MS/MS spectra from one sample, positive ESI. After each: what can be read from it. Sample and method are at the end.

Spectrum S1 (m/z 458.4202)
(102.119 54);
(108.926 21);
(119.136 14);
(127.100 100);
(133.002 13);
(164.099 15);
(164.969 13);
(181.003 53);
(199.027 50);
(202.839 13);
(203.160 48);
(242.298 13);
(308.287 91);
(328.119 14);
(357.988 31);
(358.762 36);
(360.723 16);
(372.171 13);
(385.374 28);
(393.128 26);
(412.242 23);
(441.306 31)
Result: Ion formula probably C27H56NO4+. A better scan would help confirm this. Some main peaks are unassigned, so the spectrum may be mixed. tR 3119 s.

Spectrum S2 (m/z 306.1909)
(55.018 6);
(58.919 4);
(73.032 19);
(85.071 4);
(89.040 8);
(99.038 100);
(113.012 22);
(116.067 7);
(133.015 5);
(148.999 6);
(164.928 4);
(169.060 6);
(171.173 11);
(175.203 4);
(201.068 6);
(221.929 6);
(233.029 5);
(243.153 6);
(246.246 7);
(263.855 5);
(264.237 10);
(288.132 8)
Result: No formula scored well. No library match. tR 3119 s.

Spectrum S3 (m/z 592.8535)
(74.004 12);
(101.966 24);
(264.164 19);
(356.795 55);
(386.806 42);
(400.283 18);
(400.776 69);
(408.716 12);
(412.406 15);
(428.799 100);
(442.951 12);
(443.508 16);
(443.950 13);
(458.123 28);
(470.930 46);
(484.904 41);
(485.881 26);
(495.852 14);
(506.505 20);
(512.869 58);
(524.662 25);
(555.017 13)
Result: Reads as inorganic or metal-containing ion. tR 3119 s.

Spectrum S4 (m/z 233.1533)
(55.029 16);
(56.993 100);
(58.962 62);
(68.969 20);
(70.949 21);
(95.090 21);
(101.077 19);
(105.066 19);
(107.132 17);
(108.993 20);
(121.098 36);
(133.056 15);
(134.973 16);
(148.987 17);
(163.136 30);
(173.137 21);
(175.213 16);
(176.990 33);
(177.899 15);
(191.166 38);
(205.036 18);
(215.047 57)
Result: No formula scored well. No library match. tR 3119 s.

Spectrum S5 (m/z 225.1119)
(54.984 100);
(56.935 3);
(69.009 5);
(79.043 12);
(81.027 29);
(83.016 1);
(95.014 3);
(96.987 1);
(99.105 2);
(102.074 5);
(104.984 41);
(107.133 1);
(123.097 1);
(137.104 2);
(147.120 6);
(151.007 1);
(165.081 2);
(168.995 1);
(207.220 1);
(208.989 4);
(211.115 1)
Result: Ion formula probably C12H17O4+. A better scan would help confirm this. Some main peaks are unassigned, so the spectrum may be mixed. tR 3119 s.

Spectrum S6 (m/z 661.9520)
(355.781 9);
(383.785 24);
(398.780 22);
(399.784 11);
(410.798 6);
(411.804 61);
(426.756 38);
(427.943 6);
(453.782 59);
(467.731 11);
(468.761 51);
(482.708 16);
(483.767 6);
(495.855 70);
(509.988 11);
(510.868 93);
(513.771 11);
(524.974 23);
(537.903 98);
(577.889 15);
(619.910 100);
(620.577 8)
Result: Reads as inorganic or metal-containing ion. tR 3119 s.

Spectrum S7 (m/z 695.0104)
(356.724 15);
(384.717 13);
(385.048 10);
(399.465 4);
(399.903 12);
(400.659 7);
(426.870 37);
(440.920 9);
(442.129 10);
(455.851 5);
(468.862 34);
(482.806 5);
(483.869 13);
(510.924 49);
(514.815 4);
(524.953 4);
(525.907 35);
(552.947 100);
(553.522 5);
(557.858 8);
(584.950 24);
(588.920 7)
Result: Reads as inorganic or metal-containing ion. tR 3119 s.

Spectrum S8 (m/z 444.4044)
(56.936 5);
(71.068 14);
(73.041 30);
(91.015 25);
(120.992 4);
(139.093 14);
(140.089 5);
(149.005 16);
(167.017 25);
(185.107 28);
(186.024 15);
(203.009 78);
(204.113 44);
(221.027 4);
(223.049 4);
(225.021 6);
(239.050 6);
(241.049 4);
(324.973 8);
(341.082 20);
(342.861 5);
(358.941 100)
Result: Ion formula probably C26H54NO4+. Some main peaks are unassigned, so the spectrum may be mixed. tR 3119 s.

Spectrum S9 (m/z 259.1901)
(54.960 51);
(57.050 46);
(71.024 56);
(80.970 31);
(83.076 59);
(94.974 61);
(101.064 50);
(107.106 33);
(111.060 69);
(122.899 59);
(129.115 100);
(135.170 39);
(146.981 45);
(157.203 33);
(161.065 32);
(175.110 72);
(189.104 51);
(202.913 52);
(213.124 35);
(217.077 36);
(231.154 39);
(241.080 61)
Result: Ion formula probably C14H27O4+. A better scan would help confirm this. Some main peaks are unassigned, so the spectrum may be mixed. tR 3119 s.

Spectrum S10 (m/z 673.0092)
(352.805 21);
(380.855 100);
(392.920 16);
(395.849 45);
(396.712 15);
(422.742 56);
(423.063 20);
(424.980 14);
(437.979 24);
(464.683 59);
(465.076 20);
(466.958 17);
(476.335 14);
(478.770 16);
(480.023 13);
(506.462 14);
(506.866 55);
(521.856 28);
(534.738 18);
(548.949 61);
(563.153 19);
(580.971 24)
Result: Reads as inorganic or metal-containing ion. tR 3120 s.

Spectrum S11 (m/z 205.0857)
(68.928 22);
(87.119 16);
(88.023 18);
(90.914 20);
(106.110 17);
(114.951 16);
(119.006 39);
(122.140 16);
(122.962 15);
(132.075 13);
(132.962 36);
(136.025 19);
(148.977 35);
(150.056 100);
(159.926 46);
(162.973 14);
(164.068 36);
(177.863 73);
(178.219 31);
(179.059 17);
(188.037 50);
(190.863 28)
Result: No formula scored well. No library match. tR 3120 s.

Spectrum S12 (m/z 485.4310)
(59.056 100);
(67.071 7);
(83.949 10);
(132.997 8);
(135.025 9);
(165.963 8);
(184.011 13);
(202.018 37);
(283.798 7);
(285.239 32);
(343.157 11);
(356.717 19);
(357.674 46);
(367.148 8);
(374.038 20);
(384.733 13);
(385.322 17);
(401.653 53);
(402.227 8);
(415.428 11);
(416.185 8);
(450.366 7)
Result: Ion formula probably C28H57N2O4+. Another ion of the same compound would help confirm this. Some main peaks are unassigned, so the spectrum may be mixed. tR 3120 s.

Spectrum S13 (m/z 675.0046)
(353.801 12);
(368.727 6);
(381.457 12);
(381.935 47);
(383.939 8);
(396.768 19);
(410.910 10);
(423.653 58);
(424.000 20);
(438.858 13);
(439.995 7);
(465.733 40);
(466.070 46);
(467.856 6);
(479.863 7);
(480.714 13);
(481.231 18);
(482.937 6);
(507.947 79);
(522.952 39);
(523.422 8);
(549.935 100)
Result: Reads as inorganic or metal-containing ion. tR 3121 s.

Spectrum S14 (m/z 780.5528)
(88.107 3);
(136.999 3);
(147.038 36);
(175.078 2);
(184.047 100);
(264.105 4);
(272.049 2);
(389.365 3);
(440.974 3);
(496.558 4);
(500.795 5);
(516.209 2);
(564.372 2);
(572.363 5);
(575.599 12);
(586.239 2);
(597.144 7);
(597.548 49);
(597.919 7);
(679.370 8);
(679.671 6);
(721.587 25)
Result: Ion formula probably C44H79NO8P+. tR 3121 s.

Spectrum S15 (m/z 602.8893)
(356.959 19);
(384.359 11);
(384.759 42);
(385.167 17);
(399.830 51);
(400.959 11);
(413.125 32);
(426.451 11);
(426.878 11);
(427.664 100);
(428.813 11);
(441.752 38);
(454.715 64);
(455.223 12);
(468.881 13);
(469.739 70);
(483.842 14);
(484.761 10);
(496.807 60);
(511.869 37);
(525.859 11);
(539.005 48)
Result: Reads as inorganic or metal-containing ion. tR 3121 s.

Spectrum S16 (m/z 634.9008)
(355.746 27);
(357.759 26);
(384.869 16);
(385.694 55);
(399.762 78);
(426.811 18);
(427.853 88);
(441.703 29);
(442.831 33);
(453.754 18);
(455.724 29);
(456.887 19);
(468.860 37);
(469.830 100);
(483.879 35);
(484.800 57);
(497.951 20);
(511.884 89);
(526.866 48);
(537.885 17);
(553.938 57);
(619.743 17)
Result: Reads as inorganic or metal-containing ion. tR 3122 s.

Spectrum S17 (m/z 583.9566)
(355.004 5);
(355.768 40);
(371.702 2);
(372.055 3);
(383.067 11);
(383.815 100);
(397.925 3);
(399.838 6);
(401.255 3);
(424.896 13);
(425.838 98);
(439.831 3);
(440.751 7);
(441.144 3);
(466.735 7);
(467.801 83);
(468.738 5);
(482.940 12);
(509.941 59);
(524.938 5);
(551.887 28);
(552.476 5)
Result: Reads as inorganic or metal-containing ion. tR 3122 s.

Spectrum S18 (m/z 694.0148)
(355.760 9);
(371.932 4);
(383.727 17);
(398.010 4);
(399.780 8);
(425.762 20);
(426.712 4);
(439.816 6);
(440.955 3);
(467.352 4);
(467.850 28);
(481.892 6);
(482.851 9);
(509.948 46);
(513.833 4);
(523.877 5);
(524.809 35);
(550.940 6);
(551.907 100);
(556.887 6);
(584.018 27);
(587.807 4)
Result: Reads as inorganic or metal-containing ion. tR 3123 s.

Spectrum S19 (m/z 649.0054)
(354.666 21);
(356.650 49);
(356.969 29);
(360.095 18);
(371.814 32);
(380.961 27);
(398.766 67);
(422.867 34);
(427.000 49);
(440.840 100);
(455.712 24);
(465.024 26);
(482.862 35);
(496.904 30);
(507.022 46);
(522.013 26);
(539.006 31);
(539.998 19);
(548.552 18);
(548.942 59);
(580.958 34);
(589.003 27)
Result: Reads as inorganic or metal-containing ion. tR 3124 s.

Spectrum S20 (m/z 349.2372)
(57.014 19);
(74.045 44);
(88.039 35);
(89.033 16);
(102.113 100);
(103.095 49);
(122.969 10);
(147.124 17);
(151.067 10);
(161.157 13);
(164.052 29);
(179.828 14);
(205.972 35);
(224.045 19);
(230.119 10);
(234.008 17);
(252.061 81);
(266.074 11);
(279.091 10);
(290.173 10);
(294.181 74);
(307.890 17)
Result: Ion formula probably C21H33O4+. Some main peaks are unassigned, so the spectrum may be mixed. tR 3125 s.

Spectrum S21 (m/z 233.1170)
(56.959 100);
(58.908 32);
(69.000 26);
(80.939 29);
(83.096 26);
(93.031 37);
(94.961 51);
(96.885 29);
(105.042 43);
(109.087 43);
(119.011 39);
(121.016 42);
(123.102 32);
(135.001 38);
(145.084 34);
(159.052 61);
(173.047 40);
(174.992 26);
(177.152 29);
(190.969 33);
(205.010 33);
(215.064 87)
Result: Ion formula probably C14H17O3+. A better scan would help confirm this. Some main peaks are unassigned, so the spectrum may be mixed. tR 3126 s.

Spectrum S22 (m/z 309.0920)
(56.946 12);
(58.968 100) C2Cl+;
(68.991 3);
(70.915 2);
(73.106 2);
(81.117 3);
(95.056 3);
(100.991 2);
(108.981 2);
(113.020 2);
(123.090 30);
(136.937 4);
(149.064 3);
(150.982 2);
(155.150 2);
(175.061 4);
(191.125 2);
(196.938 2);
(207.207 3);
(249.190 3);
(291.187 6);
(292.125 2)
Result: Ion formula probably C16H19Cl2N2+. tR 3126 s.

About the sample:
Species: Homo sapiens
Instrument: Orbitrap Eclipse
Sample: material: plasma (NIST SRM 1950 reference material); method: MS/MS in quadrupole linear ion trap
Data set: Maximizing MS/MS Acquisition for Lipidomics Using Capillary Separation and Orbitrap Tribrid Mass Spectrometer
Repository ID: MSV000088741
